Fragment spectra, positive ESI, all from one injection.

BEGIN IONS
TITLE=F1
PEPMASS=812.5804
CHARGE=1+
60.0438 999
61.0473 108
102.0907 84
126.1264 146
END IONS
By mass alone: 126.1264 C8H16N+, 60.0438 C2H6NO+. It comes off at 581 s.

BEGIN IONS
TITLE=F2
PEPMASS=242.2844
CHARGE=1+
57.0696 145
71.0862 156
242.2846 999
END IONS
Composition C16H36N+; not identified further. Class: Organonitrogen compounds. A better scan would help confirm this. It comes off at 591 s.
Peak assignments: 57.0696 = C4H9+ | 71.0862 = C5H11+ | 242.2846 = precursor

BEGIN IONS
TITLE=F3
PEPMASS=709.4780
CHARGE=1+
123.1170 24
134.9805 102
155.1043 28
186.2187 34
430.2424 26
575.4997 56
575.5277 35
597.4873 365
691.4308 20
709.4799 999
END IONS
Composition C38H71NaO8P+; not identified further. It comes off at 588 s.

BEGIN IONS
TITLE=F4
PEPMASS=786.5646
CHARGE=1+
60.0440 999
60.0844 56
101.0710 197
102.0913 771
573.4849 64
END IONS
By mass alone: 101.0710 C4H9N2O+, 60.0440 C2H6NO+. It comes off at 580 s.

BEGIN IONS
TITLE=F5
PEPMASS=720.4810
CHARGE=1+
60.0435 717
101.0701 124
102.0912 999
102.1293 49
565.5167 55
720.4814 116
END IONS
By mass alone: 101.0701 C4H9N2O+, 60.0435 C2H6NO+. It comes off at 580 s.

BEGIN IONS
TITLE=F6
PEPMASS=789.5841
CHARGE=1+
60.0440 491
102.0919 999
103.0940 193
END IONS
By mass alone: 102.0919 C5H12NO+, 60.0440 C2H6NO+. It comes off at 578 s.

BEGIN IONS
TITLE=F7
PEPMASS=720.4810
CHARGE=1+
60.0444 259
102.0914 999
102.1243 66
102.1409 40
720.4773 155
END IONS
By mass alone: 60.0444 C2H6NO+. Formula candidates: C37H71NO10P+, score 0.16. It comes off at 583 s.

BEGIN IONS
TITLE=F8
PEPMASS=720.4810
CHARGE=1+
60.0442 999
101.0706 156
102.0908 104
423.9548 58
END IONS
By mass alone: 101.0706 C4H9N2O+, 60.0442 C2H6NO+. It comes off at 581 s.

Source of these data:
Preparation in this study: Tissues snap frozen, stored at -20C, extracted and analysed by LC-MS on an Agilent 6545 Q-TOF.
Run type: standard
Study: Thapsia Chemical Defense
Tags: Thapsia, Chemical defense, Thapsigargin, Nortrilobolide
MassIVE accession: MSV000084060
